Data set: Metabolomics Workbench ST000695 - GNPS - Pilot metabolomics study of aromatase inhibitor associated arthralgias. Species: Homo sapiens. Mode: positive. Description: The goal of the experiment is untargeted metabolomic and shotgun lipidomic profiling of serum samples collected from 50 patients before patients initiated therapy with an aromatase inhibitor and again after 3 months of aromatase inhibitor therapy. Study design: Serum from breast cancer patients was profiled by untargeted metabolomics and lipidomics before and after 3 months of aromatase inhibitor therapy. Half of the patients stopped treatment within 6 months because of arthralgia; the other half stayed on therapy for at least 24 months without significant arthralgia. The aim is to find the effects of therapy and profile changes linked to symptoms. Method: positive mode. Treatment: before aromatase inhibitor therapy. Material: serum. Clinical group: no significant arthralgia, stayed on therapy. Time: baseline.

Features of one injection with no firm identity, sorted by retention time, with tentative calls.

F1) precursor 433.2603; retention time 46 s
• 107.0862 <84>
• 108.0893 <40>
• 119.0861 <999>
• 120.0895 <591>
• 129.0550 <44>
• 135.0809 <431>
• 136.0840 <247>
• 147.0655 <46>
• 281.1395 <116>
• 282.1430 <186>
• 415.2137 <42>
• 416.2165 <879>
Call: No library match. No confident formula. Small ions: 135.0809 C9H11O+, 119.0861 C9H11+, 107.0862 C8H11+.

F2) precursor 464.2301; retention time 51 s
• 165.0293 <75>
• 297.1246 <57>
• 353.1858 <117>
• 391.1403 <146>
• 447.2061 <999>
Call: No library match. Formula candidates: C25H35KN3O3+ (score 0.81, explains 78%). If right, neutral C25H35N3O3, [M+K]+. Assuming C25H35KN3O3+: fragments: 447.2061 C25H32KN2O3+, 391.1403 C21H24KN2O3+, 165.0293 C7H5N2O3+.

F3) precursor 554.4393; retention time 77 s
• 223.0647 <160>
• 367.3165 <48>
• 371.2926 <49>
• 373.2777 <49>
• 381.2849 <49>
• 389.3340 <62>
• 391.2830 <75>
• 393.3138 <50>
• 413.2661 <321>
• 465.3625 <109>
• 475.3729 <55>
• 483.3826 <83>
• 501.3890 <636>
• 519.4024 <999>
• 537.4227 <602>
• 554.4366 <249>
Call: Best ion formula, uncertain: C32H60NO6+. A better scan would help confirm this.

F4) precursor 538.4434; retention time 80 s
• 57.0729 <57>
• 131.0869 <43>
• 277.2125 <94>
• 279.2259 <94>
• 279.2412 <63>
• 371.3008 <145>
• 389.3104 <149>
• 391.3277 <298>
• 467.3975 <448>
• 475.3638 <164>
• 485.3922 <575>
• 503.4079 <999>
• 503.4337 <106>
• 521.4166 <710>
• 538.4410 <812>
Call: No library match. No confident formula. Neutral losses: NH3 to 521.4166, H2O + NH3 to 503.4079.

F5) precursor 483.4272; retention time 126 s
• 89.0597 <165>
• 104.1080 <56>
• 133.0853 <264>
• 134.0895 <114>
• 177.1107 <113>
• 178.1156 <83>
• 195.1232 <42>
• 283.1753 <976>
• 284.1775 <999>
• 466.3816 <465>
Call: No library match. No confident formula. Small ions: 104.1080 C5H14NO+, 89.0597 C4H9O2+. Commonly read as 89.0597 (polyethylene glycol unit), though other structures fit.

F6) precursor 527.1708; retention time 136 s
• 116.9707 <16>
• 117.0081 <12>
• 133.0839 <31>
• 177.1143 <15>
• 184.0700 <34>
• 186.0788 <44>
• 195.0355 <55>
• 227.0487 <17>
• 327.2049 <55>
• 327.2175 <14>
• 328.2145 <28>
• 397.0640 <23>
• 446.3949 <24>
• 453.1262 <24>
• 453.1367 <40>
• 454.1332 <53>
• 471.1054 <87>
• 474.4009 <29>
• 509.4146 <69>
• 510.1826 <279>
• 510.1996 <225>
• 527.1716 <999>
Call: Best ion formula, uncertain: C23H38KO7P2+. This ion alone may not settle the call.

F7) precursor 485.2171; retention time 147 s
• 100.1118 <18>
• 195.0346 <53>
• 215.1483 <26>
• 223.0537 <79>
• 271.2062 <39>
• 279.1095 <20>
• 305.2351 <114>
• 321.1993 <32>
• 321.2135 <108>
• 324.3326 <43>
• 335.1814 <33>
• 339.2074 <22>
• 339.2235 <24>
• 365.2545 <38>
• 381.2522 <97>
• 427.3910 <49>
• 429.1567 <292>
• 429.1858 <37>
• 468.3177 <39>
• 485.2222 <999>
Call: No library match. No confident formula. Neutral losses: C4H8 to 429.1567. Small ions: 100.1118 C6H14N+.

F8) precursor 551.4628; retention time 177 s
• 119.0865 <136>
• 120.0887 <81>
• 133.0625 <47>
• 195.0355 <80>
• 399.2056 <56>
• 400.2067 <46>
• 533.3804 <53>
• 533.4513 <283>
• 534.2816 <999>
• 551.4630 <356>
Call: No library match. No confident formula. Neutral losses: H2O to 533.4513. Small ions: 119.0865 C9H11+.

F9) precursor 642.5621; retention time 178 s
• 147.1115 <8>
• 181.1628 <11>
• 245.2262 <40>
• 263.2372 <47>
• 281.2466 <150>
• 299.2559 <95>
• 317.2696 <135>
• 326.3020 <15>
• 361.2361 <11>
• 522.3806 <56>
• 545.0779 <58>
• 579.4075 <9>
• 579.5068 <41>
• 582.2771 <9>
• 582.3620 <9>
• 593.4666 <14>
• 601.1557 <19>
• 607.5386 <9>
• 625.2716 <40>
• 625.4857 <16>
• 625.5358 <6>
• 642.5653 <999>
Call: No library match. No confident formula.

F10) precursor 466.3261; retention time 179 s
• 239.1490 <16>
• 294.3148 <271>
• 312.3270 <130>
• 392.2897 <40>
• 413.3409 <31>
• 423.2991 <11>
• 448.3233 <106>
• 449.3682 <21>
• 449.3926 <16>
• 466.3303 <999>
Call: Best ion formula, uncertain: C23H49NO6P+. A better scan would help confirm this.
Assigned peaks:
- 466.3303 C23H49NO6P+ (precursor)
- 312.3270 C20H42NO+ (loss of C3H7O5P)
- 294.3148 C20H40N+ (loss of C3H9O6P)

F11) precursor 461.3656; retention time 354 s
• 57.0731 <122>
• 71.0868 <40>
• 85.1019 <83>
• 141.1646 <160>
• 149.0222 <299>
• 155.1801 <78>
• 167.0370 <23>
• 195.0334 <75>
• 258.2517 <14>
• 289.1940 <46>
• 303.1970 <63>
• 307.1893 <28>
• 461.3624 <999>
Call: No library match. No confident formula. Small ions: 155.1801 C11H23+, 141.1646 C10H21+, 85.1019 C6H13+.

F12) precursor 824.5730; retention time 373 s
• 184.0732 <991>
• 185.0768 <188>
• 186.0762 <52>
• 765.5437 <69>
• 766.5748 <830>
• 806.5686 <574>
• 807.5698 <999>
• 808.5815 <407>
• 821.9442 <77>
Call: Ion formula C46H83NO9P+; adduct and structure open. Class: Glycerophospholipids.
Assigned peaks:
- 806.5686 C46H81NO8P+ (loss of H2O)
- 766.5748 C44H81NO7P+ (loss of C2H2O2)
- 765.5437 C44H78O8P+ (loss of C2H5NO)
- 184.0732 C5H15NO4P+

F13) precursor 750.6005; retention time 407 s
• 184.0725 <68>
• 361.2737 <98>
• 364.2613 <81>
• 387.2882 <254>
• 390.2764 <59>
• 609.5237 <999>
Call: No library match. Formula candidates: C41H85NO8P+ (score 0.79, explains 88%); C48H80NO5+ (score 0.12, explains 88%). If right, neutral C41H84NO8P, [M+H]+. Assuming C41H85NO8P+: fragments: 609.5237 C34H74O6P+, 390.2764 C20H41NO4P+, 387.2882 C25H39O3+, 364.2613 C18H39NO4P+, 361.2737 C23H37O3+, 184.0725 C5H15NO4P+.

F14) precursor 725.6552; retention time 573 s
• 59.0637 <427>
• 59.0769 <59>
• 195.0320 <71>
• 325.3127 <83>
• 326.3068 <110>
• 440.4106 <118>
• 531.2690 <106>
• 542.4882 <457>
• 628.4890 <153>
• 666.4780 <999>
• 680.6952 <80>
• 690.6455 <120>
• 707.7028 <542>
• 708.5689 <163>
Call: Best ion formula, uncertain: C47H85N2O3+. This ion alone may not settle the call.

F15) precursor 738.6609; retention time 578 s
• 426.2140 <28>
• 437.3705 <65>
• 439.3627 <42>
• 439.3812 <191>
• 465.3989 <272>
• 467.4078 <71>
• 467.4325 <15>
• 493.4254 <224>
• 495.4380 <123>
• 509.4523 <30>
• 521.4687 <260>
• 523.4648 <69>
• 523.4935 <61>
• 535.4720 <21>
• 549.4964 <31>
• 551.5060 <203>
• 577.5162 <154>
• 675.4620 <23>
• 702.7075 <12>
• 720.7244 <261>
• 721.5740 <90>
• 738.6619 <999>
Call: Ion formula C45H88NO6+; adduct and structure open.

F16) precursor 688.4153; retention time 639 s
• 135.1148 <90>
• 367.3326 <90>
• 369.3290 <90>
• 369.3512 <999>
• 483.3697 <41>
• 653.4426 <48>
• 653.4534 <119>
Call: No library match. Formula candidates: C33H64NNaO10P+ (score 0.24, explains 78%).

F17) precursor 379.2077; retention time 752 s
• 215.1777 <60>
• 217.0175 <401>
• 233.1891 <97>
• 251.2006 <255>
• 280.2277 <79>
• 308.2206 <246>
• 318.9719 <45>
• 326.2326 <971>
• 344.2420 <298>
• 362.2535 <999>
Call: Best ion formula, uncertain: C16H31N2O8+. The call may need more than this one scan. Much of the strong signal is not assigned to this ion.

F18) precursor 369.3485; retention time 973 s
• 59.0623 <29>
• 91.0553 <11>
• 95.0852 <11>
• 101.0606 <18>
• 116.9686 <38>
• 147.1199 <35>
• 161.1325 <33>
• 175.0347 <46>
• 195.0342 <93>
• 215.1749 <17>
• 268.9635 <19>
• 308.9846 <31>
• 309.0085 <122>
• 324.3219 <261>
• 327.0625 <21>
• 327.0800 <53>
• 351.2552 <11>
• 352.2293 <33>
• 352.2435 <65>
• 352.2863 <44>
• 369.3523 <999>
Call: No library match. No confident formula. Small ions: 161.1325 C12H17+, 101.0606 C5H9O2+.
